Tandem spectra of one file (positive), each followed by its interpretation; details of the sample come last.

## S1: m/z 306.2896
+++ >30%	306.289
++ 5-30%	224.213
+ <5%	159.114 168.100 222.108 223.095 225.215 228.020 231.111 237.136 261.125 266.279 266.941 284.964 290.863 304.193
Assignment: Composition C19H36N3+; not identified further. A better scan would help confirm this. RT 5.9 min.

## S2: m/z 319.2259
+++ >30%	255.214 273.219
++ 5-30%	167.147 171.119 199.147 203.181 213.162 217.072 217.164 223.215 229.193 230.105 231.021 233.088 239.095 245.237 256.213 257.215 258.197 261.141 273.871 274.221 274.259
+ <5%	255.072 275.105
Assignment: Composition C20H31O3+; not identified further. A better scan would help confirm this. Much of the strong signal is not assigned to this ion. RT 5.9 min.

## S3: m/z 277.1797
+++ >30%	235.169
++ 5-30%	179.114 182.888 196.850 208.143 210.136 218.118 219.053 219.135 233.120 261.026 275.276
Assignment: Best ion formula, uncertain: C17H25O3+. Much of the strong signal is not assigned to this ion. RT 5.5 min.

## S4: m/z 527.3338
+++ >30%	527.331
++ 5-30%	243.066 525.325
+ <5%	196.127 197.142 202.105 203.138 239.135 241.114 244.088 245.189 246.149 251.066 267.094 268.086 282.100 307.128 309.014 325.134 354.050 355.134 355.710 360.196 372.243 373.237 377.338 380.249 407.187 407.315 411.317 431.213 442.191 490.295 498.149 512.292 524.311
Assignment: Best ion formula, uncertain: C30H48NaO6+. A better scan would help confirm this. RT 4.9 min.

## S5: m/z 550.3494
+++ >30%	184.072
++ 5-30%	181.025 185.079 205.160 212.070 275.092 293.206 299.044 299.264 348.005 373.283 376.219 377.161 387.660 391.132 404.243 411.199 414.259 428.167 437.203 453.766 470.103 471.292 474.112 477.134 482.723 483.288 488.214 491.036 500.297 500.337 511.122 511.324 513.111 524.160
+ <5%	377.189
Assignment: C27H53NO8P+; most likely C27H52NO8P as [M+H]+. No structure assigned. (p = 0.74). RT 5.9 min.
Fragment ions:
  483.288 C26H44O6P+
  414.259 C18H41NO7P+
  275.092 C15H15O5+
  212.070 C13H10NO2+
  184.072 C5H15NO4P+
  181.025 C5H10O5P+

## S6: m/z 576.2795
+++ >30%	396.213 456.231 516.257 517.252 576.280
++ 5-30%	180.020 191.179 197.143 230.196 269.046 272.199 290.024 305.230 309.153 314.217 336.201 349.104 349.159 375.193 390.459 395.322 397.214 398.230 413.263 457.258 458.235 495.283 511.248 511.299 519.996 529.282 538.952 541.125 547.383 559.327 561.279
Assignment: Best ion formula, uncertain: C30H42NO10+. RT 5.8 min.

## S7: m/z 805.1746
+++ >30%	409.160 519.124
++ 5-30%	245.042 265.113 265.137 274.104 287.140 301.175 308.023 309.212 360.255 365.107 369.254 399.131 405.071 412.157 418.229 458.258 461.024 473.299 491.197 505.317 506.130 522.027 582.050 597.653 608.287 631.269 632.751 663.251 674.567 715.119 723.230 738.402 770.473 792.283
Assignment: Best ion formula, uncertain: C41H34NaO16+. A better scan would help confirm this. RT 5.3 min.

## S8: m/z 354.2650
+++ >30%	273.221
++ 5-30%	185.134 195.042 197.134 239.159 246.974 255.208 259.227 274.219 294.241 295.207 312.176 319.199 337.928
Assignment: C20H36NO4+; most likely C20H32O4 as [M+NH4]+. No structure assigned. A better scan would help confirm this. (p = 0.85). RT 5.9 min.
Fragment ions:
  273.221 C19H29O+
  259.227 C15H31O3+

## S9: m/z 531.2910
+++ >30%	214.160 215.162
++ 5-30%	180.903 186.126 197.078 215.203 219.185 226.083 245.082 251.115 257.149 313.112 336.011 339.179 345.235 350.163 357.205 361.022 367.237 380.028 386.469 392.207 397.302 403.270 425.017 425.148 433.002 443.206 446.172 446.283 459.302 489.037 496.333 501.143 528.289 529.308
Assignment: Best ion formula, uncertain: C25H43N2O10+. Another ion of the same compound would help confirm this. RT 5.7 min.

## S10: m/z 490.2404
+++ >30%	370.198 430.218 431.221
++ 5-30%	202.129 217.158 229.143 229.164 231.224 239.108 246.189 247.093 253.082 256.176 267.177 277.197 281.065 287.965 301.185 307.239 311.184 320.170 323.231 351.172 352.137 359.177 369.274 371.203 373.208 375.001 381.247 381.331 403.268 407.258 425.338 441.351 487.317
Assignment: Best ion formula, uncertain: C24H37NNaO8+. RT 5.5 min.

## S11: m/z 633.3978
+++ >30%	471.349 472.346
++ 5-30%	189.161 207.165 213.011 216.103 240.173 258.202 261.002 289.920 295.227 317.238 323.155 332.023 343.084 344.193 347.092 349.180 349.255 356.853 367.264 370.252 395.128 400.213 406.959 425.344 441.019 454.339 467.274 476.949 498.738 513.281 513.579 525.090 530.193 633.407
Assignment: C36H57O9+; most likely C36H56O9 as [M+H]+. No structure assigned. A better scan would help confirm this. (p = 0.72). RT 5.4 min.
Fragment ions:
  471.349 C30H47O4+
  367.264 C25H35O2+
  295.227 C18H31O3+

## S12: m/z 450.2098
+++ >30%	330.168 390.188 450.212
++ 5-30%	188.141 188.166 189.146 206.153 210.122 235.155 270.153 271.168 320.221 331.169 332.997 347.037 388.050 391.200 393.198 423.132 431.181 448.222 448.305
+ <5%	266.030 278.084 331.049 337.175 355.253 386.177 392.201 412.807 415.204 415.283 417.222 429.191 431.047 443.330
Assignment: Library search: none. Formula candidates: C21H33NNaO8+ 0.12. Neutral losses: C2H4O2 to 390.188. RT 5.4 min.

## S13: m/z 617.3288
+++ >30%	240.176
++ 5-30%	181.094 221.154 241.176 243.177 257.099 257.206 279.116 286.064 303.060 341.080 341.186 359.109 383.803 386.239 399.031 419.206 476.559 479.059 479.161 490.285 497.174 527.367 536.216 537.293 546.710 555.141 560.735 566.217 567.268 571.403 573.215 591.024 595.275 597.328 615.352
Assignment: Best ion formula, uncertain: C29H49N2O12+. Another ion of the same compound would help confirm this. RT 5.9 min.

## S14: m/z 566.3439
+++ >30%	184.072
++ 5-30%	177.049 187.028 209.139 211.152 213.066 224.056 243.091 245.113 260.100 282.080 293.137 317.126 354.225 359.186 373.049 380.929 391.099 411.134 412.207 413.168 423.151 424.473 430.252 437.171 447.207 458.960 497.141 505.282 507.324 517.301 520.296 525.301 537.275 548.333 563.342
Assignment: Best ion formula, uncertain: C27H53NO9P+. RT 5.4 min.

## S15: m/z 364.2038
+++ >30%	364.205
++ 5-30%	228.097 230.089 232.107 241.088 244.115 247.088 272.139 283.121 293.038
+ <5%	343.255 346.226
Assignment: Best ion formula, uncertain: C27H26N+. A better scan would help confirm this. RT 6.1 min.

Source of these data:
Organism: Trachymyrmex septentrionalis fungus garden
Instrument: maXis
Material: fungus garden
Extract: dichloromethane/methanol
Method: C18 reversed phase, ESI, maXis Q-TOF
Dataset: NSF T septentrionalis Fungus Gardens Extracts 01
